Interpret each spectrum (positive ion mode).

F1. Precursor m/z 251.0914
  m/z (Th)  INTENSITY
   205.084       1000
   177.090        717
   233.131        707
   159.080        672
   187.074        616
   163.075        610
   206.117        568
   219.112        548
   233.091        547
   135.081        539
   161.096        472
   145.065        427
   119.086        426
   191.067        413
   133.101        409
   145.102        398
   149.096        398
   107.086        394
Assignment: Best ion formula, uncertain: C13H15O5+. The call may need more than this one scan. RT = 2.4 min.
Annotated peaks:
- 163.075 = C10H11O2+ (C3H4O3 lost)
- 161.096 = C11H13O+ (C2H2O4 lost)
- 159.080 = C11H11O+ (C2H4O4 lost)
- 149.096 = C10H13O+
- 145.102 = C11H13+
- 145.065 = C10H9O+
- 135.081 = C9H11O+
- 133.101 = C10H13+
- 119.086 = C9H11+
- 107.086 = C8H11+

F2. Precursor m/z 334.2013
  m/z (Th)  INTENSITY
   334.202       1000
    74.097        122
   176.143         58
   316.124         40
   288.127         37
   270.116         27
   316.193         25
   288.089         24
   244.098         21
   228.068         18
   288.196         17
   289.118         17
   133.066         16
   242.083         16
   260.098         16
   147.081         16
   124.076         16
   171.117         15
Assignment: The ion is C19H28NO4+. RT = 2.4 min

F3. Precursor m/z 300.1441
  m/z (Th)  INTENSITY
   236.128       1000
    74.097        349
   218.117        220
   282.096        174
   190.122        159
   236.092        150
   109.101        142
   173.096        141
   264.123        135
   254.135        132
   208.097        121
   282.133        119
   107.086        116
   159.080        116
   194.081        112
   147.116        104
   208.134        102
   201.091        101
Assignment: C14H22NO6+; most likely C14H21NO6 as [M+H]+. No structure assigned. RT = 2.4 min.
Annotated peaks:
- 236.128 = C13H18NO3+ (CH2O2 + H2O lost)
- 236.092 = C12H14NO4+ (C2H8O2 lost)
- 208.134 = C12H18NO2+ (C2H4O4 lost)
- 208.097 = C11H14NO3+ (C3H8O3 lost)
- 201.091 = C13H13O2+ (CH9NO4 lost)
- 194.081 = C10H12NO3+
- 190.122 = C12H16NO+
- 173.096 = C12H13O+
- 147.116 = C11H15+
- 109.101 = C8H13+
- 107.086 = C8H11+
- 74.097 = C4H12N+

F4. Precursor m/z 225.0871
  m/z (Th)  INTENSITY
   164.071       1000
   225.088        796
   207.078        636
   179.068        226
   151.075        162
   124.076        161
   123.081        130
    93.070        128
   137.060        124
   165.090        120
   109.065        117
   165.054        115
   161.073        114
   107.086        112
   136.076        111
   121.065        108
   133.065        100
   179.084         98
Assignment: C10H13N2O4+; most likely C10H12N2O4 as [M+H]+. No structure assigned. RT = 2.4 min.
Annotated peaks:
- 225.088 = C10H13N2O4+ precursor
- 165.054 = C9H9O3+ (CH4N2O lost)
- 164.071 = C9H10NO2+ (CH3NO2 lost)
- 151.075 = C9H11O2+ (CH2N2O2 lost)
- 137.060 = C8H9O2+ (C2H4N2O2 lost)
- 136.076 = C8H10NO+ (C2H3NO3 lost)
- 133.065 = C9H9O+ (CH4N2O3 lost)
- 124.076 = C7H10NO+
- 123.081 = C8H11O+
- 121.065 = C8H9O+
- 109.065 = C7H9O+
- 107.086 = C8H11+
- 93.070 = C7H9+

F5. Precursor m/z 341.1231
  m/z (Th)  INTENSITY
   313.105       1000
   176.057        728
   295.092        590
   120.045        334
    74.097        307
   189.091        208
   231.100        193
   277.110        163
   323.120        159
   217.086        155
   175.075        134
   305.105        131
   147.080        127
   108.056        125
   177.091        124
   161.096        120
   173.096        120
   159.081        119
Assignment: Best ion formula, uncertain: C16H21O8+. A better scan would help confirm this. Much of the strong signal is not assigned to this ion. RT = 2.5 min

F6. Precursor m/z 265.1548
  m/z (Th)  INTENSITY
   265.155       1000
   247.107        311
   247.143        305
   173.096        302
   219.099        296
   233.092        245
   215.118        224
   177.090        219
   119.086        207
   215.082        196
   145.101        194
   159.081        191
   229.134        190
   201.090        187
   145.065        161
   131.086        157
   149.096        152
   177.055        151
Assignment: Best ion formula, uncertain: C14H21N2O3+. A better scan would help confirm this. RT = 2.5 min.
Annotated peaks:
- 265.155 = C14H21N2O3+ precursor
- 229.134 = C14H17N2O+ (2 H2O lost)
- 215.118 = C13H15N2O+ (CH6O2 lost)
- 177.055 = C10H9O3+ (C4H12N2 lost)
- 173.096 = C12H13O+ (C2H8N2O2 lost)
- 159.081 = C11H11O+
- 149.096 = C10H13O+
- 145.101 = C11H13+
- 145.065 = C10H9O+
- 131.086 = C10H11+
- 119.086 = C9H11+

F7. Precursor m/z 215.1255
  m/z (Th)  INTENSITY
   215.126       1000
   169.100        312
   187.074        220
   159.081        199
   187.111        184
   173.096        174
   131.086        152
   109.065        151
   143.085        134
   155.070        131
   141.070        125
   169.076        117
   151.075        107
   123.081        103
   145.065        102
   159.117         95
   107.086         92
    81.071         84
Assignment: Best ion formula, uncertain: C9H20NaO4+. This ion alone may not settle the call. RT = 2.5 min

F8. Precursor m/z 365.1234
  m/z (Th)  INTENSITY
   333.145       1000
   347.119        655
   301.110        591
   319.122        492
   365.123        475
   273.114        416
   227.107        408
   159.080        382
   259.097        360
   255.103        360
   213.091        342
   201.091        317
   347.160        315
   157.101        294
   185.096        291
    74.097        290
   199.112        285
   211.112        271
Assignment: C18H21O8+; most likely C18H20O8 as [M+H]+. No structure assigned. RT = 2.5 min.
Possible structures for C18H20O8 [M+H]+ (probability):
- 10% CC(O)C1OC(=O)C=C2C3(C)C4OC4C(O)C4(C)C(=O)OC(C43)C3OC213
- 90% not listed
Annotated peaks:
- 365.123 = C18H21O8+ precursor
- 273.114 = C16H17O4+ (C2H4O4 lost)
- 259.097 = C15H15O4+
- 255.103 = C16H15O3+
- 227.107 = C15H15O2+
- 213.091 = C14H13O2+
- 211.112 = C15H15O+
- 201.091 = C13H13O2+
- 199.112 = C14H15O+
- 185.096 = C13H13O+
- 159.080 = C11H11O+
- 157.101 = C12H13+

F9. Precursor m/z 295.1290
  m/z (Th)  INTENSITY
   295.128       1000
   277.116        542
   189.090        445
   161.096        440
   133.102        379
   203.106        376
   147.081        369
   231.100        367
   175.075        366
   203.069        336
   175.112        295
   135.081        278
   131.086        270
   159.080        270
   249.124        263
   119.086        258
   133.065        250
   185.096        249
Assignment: The ion is C14H19N2O5+. This ion alone may not settle the call. RT = 2.5 min.
Annotated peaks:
- 295.128 = C14H19N2O5+ precursor
- 249.124 = C13H17N2O3+ (CH2O2 lost)
- 185.096 = C13H13O+
- 175.112 = C12H15O+
- 175.075 = C11H11O2+
- 161.096 = C11H13O+
- 159.080 = C11H11O+
- 147.081 = C10H11O+
- 135.081 = C9H11O+
- 133.102 = C10H13+
- 133.065 = C9H9O+
- 131.086 = C10H11+
- 119.086 = C9H11+

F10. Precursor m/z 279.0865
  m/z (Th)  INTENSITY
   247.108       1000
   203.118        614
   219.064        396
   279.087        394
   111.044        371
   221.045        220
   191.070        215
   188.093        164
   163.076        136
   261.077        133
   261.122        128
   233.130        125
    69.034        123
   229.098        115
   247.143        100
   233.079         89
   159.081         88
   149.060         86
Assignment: The ion is C14H15O6+. A better scan would help confirm this. RT = 2.5 min

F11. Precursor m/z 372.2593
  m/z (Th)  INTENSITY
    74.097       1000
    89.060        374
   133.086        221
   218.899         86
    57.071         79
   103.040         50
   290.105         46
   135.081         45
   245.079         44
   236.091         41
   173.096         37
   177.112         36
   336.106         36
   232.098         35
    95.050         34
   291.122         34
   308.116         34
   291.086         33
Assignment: Best ion formula, uncertain: C16H38NO8+. RT = 2.6 min.
Annotated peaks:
- 135.081 = C9H11O+
- 133.086 = C6H13O3+
- 103.040 = C4H7O3+
- 89.060 = C4H9O2+
- 57.071 = C4H9+

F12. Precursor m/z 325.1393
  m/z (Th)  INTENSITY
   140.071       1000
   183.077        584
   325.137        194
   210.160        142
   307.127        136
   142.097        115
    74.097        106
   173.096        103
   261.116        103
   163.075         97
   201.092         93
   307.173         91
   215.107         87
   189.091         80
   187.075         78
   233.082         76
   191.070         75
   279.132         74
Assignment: C15H21N2O6+; most likely C15H20N2O6 as [M+H]+. No structure assigned. A better scan would help confirm this. RT = 2.6 min.
Annotated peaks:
- 325.137 = C15H21N2O6+ precursor
- 233.082 = C13H13O4+ (C2H8N2O2 lost)
- 215.107 = C14H15O2+
- 201.092 = C13H13O2+
- 191.070 = C11H11O3+
- 189.091 = C12H13O2+
- 187.075 = C12H11O2+
- 183.077 = C8H11N2O3+
- 173.096 = C12H13O+
- 163.075 = C10H11O2+
- 140.071 = C7H10NO2+
- 74.097 = C4H12N+

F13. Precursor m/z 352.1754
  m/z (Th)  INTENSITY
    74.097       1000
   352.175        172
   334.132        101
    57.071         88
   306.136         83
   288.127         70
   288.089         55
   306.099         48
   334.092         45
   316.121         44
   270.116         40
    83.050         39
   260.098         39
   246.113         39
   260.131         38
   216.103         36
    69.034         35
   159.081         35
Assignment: Best ion formula, uncertain: C18H26NO6+. A better scan would help confirm this. RT = 2.6 min.
Possible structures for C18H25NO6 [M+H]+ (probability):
- 8% Retrorsine, CC=C1CC(C)C(O)(CO)C(=O)OCC2=CCN3CCC(OC1=O)C23
- 6% Anacrotine, CC=C1CC(C)C(C)(O)C(=O)OCC2=CCN3CC(O)C(OC1=O)C23
- 3% Senecionine N-oxide, CC=C1CC(C)C(C)(O)C(=O)OCC2=CC[N+]3([O-])CCC(OC1=O)C23
- 3% CCCN1c2cc(OC)c(OC)cc2C(O)=C(CC(=O)OCC)C1O
- 80% not listed
Annotated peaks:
- 352.175 = C18H26NO6+ precursor
- 74.097 = C4H12N+
- 57.071 = C4H9+

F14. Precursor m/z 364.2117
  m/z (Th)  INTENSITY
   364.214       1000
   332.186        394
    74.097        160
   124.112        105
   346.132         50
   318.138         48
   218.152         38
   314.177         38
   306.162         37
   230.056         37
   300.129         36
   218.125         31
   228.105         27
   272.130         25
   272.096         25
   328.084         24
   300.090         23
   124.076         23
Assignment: Best ion formula, uncertain: C20H30NO5+. RT = 2.6 min.
Annotated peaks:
- 364.214 = C20H30NO5+ precursor
- 332.186 = C19H26NO4+ (CH4O lost)
- 314.177 = C19H24NO3+ (CH6O2 lost)
- 124.112 = C8H14N+
- 124.076 = C7H10NO+
- 74.097 = C4H12N+

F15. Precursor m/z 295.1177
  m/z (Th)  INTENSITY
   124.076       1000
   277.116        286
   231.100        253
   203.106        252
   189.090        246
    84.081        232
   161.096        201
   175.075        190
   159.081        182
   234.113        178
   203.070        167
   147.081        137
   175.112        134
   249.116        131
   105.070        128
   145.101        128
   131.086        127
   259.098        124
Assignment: Low-mass fragments fit 161.096 C11H13O+, 147.081 C10H11O+, 145.101 C11H13+, 131.086 C10H11+, 124.076 C7H10NO+, 105.070 C8H9+, 84.081 C5H10N+. Often a marker: 84.081 (lysine or pipecolate immonium); isomers are possible. RT = 2.7 min

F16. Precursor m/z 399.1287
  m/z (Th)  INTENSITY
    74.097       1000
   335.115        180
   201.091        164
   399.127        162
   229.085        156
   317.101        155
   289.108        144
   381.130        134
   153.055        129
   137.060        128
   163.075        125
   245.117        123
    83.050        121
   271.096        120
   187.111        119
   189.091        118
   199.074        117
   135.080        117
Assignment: Low-mass fragments fit 153.055 C8H9O3+, 135.080 C9H11O+, 83.050 C5H7O+, 74.097 C4H12N+. RT = 2.7 min

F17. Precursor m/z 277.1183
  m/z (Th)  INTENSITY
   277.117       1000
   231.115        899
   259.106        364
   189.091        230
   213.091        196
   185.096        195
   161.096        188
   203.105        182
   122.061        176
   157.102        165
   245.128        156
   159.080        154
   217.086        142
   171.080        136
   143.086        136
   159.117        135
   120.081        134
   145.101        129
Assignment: Low-mass fragments fit 159.117 C12H15+, 145.101 C11H13+, 143.086 C11H11+, 122.061 C7H8NO+, 120.081 C8H10N+. RT = 2.7 min

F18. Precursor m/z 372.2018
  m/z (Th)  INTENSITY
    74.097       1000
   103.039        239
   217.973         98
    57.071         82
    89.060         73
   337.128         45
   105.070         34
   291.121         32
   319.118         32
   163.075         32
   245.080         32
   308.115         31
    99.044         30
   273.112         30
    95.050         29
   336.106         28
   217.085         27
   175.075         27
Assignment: Best ion formula, uncertain: C18H30NO7+. RT = 2.7 min.
Annotated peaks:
- 103.039 = C4H7O3+
- 89.060 = C4H9O2+
- 57.071 = C4H9+

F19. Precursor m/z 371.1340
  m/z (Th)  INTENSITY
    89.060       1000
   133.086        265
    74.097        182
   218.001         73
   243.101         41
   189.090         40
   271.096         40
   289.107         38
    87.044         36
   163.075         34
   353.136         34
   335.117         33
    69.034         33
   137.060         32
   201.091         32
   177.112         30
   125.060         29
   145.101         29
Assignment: Best ion formula, uncertain: C17H23O9+. RT = 2.8 min.
Annotated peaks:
- 243.101 = C15H15O3+
- 133.086 = C6H13O3+
- 89.060 = C4H9O2+

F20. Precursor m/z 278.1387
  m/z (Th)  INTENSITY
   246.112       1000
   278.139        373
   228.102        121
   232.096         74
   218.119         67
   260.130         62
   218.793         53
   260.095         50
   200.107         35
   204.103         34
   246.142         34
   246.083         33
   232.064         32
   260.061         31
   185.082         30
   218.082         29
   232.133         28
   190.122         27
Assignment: C15H20NO4+; most likely C15H19NO4 as [M+H]+. No structure assigned. RT = 2.8 min.
Annotated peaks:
- 278.139 = C15H20NO4+ precursor
- 246.112 = C14H16NO3+ (CH4O lost)
- 228.102 = C14H14NO2+ (CH6O2 lost)
- 218.119 = C13H16NO2+ (C2H4O2 lost)

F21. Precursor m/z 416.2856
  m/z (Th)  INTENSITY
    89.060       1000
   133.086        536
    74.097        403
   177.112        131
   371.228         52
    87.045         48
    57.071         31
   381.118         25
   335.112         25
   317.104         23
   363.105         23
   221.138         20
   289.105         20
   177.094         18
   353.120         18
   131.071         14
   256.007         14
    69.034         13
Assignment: Best ion formula, uncertain: C18H42NO9+. RT = 2.8 min.
Annotated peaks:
- 371.228 = C16H35O9+ (C2H7N lost)
- 177.112 = C8H17O4+
- 133.086 = C6H13O3+
- 89.060 = C4H9O2+
- 87.045 = C4H7O2+

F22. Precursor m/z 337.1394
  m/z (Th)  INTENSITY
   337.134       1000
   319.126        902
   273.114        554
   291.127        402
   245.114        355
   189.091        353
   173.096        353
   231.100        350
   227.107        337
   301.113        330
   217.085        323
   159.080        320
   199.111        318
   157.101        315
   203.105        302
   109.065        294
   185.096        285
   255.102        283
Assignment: Low-mass fragments fit 109.065 C7H9O+. RT = 2.8 min

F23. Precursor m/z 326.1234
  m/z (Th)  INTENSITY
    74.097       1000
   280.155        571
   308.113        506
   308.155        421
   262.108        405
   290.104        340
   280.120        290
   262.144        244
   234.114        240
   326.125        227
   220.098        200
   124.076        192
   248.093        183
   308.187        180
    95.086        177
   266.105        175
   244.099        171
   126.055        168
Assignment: C15H20NO7+; most likely C15H19NO7 as [M+H]+. No structure assigned. RT = 2.8 min.
Annotated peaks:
- 326.125 = C15H20NO7+ precursor
- 290.104 = C15H16NO5+ (2 H2O lost)
- 262.108 = C14H16NO4+ (CH2O2 + H2O lost)
- 248.093 = C13H14NO4+ (C2H6O3 lost)
- 234.114 = C13H16NO3+ (C2H4O4 lost)
- 220.098 = C12H14NO3+
- 126.055 = C6H8NO2+
- 124.076 = C7H10NO+
- 95.086 = C7H11+
- 74.097 = C4H12N+

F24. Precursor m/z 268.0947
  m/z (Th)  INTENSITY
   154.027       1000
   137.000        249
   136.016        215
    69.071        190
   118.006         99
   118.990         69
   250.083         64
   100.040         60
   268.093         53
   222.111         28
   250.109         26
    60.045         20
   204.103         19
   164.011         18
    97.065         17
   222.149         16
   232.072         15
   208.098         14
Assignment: Probably not a sample metabolite as such: calcium adduct ion, CaC7H20N2O6+. RT = 2.8 min

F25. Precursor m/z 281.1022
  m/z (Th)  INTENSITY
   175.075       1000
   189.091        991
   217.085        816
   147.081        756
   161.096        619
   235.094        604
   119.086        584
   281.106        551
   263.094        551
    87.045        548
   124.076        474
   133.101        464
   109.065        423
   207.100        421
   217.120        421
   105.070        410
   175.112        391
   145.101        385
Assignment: C14H17O6+; most likely C14H16O6 as [M+H]+. No structure assigned. RT = 2.9 min.
Possible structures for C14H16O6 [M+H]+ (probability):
- 12% CC12COC(=O)C1(O)C1CC3(CC(=O)O1)C2=CCC3O
- 5% CC12OC3(C)C4C(=O)OC1C1(C)OC4(C)C3C(=O)OC21
- 5% CC12OC3(C)C4OC(=O)C1C1(C)OC4(C)C3C(=O)OC21
- 78% not listed
Annotated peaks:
- 189.091 = C12H13O2+ (C2H4O4 lost)
- 175.112 = C12H15O+
- 175.075 = C11H11O2+
- 161.096 = C11H13O+
- 147.081 = C10H11O+
- 145.101 = C11H13+
- 133.101 = C10H13+
- 119.086 = C9H11+
- 109.065 = C7H9O+
- 105.070 = C8H9+
- 87.045 = C4H7O2+

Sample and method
Source given for the study: environmental samples
Mass spectrometer: Q Exactive HF
Preparation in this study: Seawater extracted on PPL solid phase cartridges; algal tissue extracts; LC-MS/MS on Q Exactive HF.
Extract: PPL solid phase extraction
Water position: Benthos
Material: seawater dissolved organic matter
Setting: kelp forest site 2
Title: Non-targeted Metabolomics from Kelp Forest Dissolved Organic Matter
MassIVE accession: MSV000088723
